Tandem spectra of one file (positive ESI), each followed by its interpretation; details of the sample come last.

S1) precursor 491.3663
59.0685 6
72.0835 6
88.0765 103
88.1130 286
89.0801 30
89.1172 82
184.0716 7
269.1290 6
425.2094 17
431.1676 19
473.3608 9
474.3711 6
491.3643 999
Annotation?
Fragments with one fitting formula: 88.1130 C5H14N+, 88.0765 C4H10NO+. Observed at 90 s.

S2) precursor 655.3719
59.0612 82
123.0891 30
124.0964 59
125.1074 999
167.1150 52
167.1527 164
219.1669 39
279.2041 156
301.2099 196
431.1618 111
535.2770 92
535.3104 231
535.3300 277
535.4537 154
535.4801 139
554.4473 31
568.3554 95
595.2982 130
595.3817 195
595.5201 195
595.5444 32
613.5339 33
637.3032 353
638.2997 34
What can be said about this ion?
Fragments with one fitting formula: 125.1074 C7H13N2+, 59.0612 C2H7N2+. Observed at 126 s.

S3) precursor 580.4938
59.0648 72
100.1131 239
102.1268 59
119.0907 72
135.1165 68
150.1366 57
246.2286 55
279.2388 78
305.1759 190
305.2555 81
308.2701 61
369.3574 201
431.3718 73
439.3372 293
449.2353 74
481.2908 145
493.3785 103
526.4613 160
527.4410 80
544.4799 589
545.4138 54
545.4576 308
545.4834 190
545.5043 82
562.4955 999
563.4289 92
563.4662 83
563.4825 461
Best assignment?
Ion formula probably C35H66NO5+. Observed at 169 s.

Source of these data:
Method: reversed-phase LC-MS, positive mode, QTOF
Run type: pooled QC
Project: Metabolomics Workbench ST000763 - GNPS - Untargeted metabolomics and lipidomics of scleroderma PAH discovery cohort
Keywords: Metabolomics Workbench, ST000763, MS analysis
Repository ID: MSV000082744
